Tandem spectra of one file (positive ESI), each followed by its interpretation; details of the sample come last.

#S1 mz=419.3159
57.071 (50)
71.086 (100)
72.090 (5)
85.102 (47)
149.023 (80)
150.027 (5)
Likely formula C26H42O4 ([M+H]+, ion C26H43O4+). Class: Benzene and substituted derivatives. It comes off at 862 s.
Peaks: m/z 149.023 C8H5O3+ | m/z 85.102 C6H13+ | m/z 71.086 C5H11+ | m/z 57.071 C4H9+
Candidates for C26H42O4 [M+H]+, with the chance of each: 0.30 Diisononyl phthalate, CC(C)CCCCCCOC(=O)c1ccccc1C(=O)OCCCCCCC(C)C | 0.05 Bis(3,5,5-trimethylhexyl) phthalate, CC(CCOC(=O)c1ccccc1C(=O)OCCC(C)CC(C)(C)C)CC(C)(C)C | 0.03 bis(2,4-dimethylheptyl) benzene-1,2-dicarboxylate, CCCC(C)CC(C)COC(=O)c1ccccc1C(=O)OCC(C)CC(C)CCC | 0.62 none of these

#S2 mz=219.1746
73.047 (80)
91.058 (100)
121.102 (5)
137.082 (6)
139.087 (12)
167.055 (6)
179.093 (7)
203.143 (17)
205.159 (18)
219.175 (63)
Best ion formula, uncertain: C15H23O+. A better scan would help confirm this. Much of the strong signal is not assigned to this ion. It comes off at 862 s.

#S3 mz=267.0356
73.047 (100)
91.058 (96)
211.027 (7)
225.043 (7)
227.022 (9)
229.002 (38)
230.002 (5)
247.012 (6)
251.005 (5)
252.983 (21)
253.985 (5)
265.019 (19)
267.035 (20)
Likely metal adduct ion. A better scan would help confirm this. It comes off at 863 s.

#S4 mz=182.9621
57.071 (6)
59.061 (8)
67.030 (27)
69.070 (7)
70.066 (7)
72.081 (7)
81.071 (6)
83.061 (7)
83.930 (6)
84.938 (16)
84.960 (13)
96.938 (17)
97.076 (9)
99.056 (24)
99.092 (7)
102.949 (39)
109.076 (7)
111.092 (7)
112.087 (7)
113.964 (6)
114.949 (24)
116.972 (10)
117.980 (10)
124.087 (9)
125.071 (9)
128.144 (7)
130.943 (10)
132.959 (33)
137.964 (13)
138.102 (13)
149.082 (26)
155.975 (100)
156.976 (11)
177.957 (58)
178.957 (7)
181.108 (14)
Likely inorganic or metal-containing ion. It comes off at 863 s.

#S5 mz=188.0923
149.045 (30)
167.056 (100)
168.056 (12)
Likely siloxane background ion. It comes off at 863 s.

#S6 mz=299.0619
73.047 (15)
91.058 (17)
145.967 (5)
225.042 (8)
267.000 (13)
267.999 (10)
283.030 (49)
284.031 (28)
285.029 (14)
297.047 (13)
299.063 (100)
Likely metal adduct ion. A better scan would help confirm this. It comes off at 863 s.

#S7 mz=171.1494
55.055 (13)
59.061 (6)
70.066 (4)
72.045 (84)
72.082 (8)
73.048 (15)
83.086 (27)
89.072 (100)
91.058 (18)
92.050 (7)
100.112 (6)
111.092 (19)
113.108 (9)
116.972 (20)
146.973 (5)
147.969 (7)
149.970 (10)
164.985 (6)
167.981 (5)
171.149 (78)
Likely formula C9H18N2O ([M+H]+, ion C9H19N2O+). It comes off at 864 s.
Peaks: m/z 171.149 C9H19N2O+ (precursor) | m/z 113.108 C6H13N2+ loss of C3H6O | m/z 111.092 C6H11N2+ loss of C3H8O | m/z 100.112 C6H14N+ loss of C3H5NO | m/z 92.050 C6H6N+ loss of C3H13NO | m/z 89.072 C3H9N2O+ loss of C6H10 | m/z 83.086 C6H11+ loss of C3H8N2O | m/z 72.082 C4H10N+ loss of C5H9NO | m/z 72.045 C3H6NO+ loss of C6H13N | m/z 70.066 C4H8N+ loss of C5H11NO | m/z 59.061 C2H7N2+ loss of C7H12O | m/z 55.055 C4H7+ loss of C5H12N2O
Candidates for C9H18N2O [M+H]+, with the chance of each: 0.14 3-Cyclohexyl-1,1-dimethylurea, CN(C)C(=O)NC1CCCCC1 | 0.86 none of these

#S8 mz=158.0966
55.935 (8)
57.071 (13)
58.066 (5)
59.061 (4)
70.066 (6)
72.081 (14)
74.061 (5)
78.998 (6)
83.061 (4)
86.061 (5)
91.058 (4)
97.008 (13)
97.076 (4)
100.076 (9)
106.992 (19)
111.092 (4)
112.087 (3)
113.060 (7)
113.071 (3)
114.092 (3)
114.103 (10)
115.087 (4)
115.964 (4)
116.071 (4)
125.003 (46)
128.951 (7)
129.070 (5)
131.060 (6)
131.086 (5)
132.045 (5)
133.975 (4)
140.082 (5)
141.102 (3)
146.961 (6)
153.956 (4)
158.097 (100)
Precursor loses HCN to 131.086. Low-mass fragments fit 131.086 C10H11+, 129.070 C10H9+. No formula scored well. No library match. It comes off at 864 s.

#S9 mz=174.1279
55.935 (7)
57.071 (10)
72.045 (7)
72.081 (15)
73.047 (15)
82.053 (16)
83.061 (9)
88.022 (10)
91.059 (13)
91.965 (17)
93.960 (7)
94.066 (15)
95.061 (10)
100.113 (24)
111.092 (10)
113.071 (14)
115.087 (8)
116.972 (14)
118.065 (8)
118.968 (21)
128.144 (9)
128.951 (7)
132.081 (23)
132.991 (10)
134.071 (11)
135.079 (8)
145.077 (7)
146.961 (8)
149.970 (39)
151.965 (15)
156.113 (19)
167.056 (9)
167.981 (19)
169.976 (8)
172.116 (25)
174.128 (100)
Ion formula C12H16N+; adduct and structure open. A better scan would help confirm this. Much of the strong signal is not assigned to this ion. It comes off at 864 s.

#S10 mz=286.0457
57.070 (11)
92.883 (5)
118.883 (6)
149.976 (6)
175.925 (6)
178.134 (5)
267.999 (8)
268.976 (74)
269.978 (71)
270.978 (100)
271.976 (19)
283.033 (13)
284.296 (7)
Likely inorganic or metal-containing ion. It comes off at 865 s.

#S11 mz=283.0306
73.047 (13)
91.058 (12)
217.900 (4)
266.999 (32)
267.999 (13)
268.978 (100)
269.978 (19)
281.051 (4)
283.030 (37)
Likely inorganic or metal-containing ion. It comes off at 865 s.

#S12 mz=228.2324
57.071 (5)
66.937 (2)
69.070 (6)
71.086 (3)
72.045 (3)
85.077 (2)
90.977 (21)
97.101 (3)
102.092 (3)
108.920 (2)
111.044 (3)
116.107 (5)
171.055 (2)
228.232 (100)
Likely formula C14H29NO ([M+H]+, ion C14H30NO+). It comes off at 865 s.

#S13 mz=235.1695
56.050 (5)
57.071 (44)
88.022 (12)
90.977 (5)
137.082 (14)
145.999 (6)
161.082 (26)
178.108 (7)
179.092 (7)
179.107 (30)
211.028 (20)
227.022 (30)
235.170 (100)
Tentatively 3,5-Ditert-butyl-4-hydroxybenzaldehyde, CC(C)(C)c1cc(C=O)cc(C(C)(C)C)c1O or a related isomer (C15H22O2, [M+H]+). It comes off at 866 s.

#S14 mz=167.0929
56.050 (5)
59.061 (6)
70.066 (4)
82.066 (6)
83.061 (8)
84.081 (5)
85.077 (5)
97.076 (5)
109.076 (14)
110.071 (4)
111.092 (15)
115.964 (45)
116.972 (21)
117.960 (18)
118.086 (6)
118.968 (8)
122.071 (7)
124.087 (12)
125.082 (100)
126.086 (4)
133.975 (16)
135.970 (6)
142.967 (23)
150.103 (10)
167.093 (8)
Likely formula C7H10N4O ([M+H]+, ion C7H11N4O+). It comes off at 866 s.
Peaks: m/z 167.093 C7H11N4O+ (precursor) | m/z 125.082 C5H9N4+ loss of C2H2O | m/z 124.087 C6H10N3+ loss of HNCO | m/z 122.071 C6H8N3+ loss of CH3NO | m/z 111.092 C6H11N2+ loss of CN2O | m/z 110.071 C5H8N3+ loss of C2H3NO | m/z 109.076 C6H9N2+ loss of CH2N2O | m/z 97.076 C5H9N2+ loss of C2H2N2O | m/z 85.077 C4H9N2+ loss of C3H2N2O | m/z 84.081 C5H10N+ loss of C2HN3O | m/z 83.061 C4H7N2+ loss of C3H4N2O | m/z 82.066 C5H8N+ loss of C2H3N3O | m/z 70.066 C4H8N+ loss of C3H3N3O | m/z 59.061 C2H7N2+ loss of C5H4N2O | m/z 56.050 C3H6N+ loss of C4H5N3O

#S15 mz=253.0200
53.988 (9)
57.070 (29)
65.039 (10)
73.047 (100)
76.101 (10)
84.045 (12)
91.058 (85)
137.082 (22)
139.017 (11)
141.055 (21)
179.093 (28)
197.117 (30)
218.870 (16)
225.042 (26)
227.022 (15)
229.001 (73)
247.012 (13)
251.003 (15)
Probably not a sample metabolite as such: iron adduct ion, FeC7H17O4S+. It comes off at 866 s.

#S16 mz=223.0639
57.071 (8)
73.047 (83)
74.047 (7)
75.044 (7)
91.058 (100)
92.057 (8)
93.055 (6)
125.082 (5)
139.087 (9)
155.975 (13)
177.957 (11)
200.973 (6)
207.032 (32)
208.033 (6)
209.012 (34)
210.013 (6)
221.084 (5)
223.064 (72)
Likely inorganic or metal-containing ion. A better scan would help confirm this. It comes off at 867 s.

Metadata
Acquired on: Q Exactive HF
Study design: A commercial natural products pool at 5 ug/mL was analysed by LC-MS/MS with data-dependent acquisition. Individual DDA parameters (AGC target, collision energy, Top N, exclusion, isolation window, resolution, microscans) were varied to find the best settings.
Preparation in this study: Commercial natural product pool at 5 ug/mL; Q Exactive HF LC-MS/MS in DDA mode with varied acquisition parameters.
Material: commercial natural products pool
Dose: 5 ug/mL
Method: DDA, isolation window setting 4
Title: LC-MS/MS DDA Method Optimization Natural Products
Tags: Natural compounds, Parameters, DDA
Accession: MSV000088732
